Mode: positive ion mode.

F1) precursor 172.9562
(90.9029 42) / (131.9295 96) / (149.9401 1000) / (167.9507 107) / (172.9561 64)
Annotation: Reads as inorganic or metal-containing ion. Observed at 268 s.

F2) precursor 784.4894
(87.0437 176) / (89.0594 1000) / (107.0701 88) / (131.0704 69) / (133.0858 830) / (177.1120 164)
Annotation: [M+NH4]+ of C34H70O18, probably HO-PEG17-OH, OCCOCCOCCOCCOCCOCCOCCOCCOCCOCCOCCOCCOCCOCCOCCOCCOCCO. Class: Organooxygen compounds. Observed at 277 s.
Ranked candidates for C34H70O18 [M+NH4]+: HO-PEG17-OH, OCCOCCOCCOCCOCCOCCOCCOCCOCCOCCOCCOCCOCCOCCOCCOCCOCCO (87%) | not listed (13%)
Annotated peaks: 177.1120: C8H17O4+ from *CCOCCOCCOCCO | 133.0858: C6H13O3+ from *CCOCCOCCO | 131.0704: C6H11O3+ | 107.0701: C4H11O3+ from *OCCOCCO | 89.0594: C4H9O2+ from *CCOCCO | 87.0437: C4H7O2+

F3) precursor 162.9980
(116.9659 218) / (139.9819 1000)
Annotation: Reads as inorganic or metal-containing ion. Observed at 300 s.

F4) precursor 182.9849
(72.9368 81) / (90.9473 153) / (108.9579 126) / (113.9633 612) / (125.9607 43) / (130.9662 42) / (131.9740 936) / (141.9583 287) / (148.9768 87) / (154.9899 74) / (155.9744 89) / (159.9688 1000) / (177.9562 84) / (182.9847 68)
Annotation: Reads as inorganic or metal-containing ion. Observed at 292 s.

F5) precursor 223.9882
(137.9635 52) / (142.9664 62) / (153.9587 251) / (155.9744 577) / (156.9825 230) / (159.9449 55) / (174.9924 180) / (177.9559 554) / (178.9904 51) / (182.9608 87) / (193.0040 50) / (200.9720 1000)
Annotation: Reads as inorganic or metal-containing ion. Observed at 311 s.

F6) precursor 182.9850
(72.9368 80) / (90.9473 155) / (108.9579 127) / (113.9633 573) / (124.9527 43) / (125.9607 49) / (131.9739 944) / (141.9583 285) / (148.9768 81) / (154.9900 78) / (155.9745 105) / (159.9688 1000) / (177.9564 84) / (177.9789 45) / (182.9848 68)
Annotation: Reads as inorganic or metal-containing ion. Observed at 268 s.

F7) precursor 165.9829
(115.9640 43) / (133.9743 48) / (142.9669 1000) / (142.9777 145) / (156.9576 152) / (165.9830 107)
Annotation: Reads as inorganic or metal-containing ion. Observed at 287 s.

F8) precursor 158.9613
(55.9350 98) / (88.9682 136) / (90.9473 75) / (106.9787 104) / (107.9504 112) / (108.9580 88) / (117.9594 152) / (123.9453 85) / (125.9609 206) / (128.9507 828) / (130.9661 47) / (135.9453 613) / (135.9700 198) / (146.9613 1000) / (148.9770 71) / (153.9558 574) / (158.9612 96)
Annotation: Reads as inorganic or metal-containing ion. Observed at 286 s.

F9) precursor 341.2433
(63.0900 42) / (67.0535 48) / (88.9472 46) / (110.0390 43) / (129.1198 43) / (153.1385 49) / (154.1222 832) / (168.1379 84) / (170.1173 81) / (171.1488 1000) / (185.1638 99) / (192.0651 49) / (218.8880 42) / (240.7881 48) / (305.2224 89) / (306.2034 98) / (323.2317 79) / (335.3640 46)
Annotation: C18H33N2O4+; most likely C18H32N2O4 as [M+H]+. No structure assigned. Observed at 332 s.
Annotated peaks: 323.2317: C18H31N2O3+ loss of H2O | 305.2224: C18H29N2O2+ loss of 2 H2O | 185.1638: C10H21N2O+ | 171.1488: C9H19N2O+ | 170.1173: C9H16NO2+ | 168.1379: C10H18NO+ | 154.1222: C9H16NO+ | 153.1385: C9H17N2+ | 67.0535: C5H7+

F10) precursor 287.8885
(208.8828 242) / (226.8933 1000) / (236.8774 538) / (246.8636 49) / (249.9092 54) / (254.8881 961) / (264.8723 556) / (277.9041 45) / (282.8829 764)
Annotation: Reads as inorganic or metal-containing ion. Observed at 340 s.

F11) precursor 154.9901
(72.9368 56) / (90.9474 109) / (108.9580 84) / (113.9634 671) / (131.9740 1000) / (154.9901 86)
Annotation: Reads as inorganic or metal-containing ion. Observed at 290 s.

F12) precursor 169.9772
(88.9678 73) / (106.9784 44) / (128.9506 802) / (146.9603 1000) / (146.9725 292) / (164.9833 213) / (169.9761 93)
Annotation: Reads as inorganic or metal-containing ion. Observed at 318 s.

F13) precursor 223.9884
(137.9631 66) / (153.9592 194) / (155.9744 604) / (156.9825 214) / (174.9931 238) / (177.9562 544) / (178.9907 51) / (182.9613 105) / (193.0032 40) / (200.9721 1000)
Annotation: Reads as inorganic or metal-containing ion. Observed at 284 s.

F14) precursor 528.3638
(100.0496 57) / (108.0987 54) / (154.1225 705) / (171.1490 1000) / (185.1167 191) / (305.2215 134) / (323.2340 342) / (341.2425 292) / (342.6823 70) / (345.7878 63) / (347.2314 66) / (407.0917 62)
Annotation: Unassigned. Observed at 349 s.

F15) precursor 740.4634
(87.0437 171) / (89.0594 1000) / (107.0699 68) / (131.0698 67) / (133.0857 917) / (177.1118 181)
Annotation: [M+NH4]+ of C32H66O17, probably HO-PEG16-OH, OCCOCCOCCOCCOCCOCCOCCOCCOCCOCCOCCOCCOCCOCCOCCOCCO. Observed at 271 s.
Ranked candidates for C32H66O17 [M+NH4]+: HO-PEG16-OH, OCCOCCOCCOCCOCCOCCOCCOCCOCCOCCOCCOCCOCCOCCOCCOCCO (84%) | not listed (16%)
Annotated peaks: 177.1118: C8H17O4+ from *CCOCCOCCOCCO | 133.0857: C6H13O3+ from *CCOCCOCCO | 131.0698: C6H11O3+ | 107.0699: C4H11O3+ from *OCCOCCO | 89.0594: C4H9O2+ from *CCOCCO | 87.0437: C4H7O2+

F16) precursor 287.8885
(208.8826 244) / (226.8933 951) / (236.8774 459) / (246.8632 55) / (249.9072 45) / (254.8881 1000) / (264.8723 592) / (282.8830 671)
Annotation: Reads as inorganic or metal-containing ion. Observed at 294 s.

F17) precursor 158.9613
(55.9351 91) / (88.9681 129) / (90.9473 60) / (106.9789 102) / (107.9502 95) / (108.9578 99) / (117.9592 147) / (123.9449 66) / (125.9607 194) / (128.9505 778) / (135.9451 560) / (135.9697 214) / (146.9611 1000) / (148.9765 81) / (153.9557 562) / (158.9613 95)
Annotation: Reads as inorganic or metal-containing ion. Observed at 330 s.

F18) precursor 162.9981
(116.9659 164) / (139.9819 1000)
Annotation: Reads as inorganic or metal-containing ion. Observed at 320 s.

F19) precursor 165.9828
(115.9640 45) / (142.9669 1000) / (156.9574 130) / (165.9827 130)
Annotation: Reads as inorganic or metal-containing ion. Observed at 311 s.

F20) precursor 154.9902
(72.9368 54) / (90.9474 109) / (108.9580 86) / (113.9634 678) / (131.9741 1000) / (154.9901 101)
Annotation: Reads as inorganic or metal-containing ion. Observed at 344 s.

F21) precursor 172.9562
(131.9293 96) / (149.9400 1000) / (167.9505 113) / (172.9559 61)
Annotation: Reads as inorganic or metal-containing ion. Observed at 295 s.

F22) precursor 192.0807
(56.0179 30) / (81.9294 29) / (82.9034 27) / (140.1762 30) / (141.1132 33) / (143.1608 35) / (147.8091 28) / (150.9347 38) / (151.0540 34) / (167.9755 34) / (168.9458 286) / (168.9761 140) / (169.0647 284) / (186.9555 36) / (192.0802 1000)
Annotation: Unknown. Observed at 328 s.

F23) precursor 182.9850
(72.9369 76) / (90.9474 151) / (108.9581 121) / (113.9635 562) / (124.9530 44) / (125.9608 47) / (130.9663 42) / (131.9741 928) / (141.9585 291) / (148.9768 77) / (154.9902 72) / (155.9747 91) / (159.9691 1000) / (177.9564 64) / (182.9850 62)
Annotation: Reads as inorganic or metal-containing ion. Observed at 318 s.

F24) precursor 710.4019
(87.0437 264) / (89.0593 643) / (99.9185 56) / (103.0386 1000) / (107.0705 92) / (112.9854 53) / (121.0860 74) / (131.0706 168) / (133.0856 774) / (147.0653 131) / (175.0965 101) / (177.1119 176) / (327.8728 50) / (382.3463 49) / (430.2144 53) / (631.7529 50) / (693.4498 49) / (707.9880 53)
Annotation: Not annotated. Observed at 269 s.

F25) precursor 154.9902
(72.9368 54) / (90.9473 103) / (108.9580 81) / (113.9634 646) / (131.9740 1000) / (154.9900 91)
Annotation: Reads as inorganic or metal-containing ion. Observed at 315 s.

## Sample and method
MS platform: LTQ Orbitrap Elite
Study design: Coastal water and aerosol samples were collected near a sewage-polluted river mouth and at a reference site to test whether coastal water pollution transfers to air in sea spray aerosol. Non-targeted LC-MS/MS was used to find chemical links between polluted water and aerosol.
Run type: blank
Title: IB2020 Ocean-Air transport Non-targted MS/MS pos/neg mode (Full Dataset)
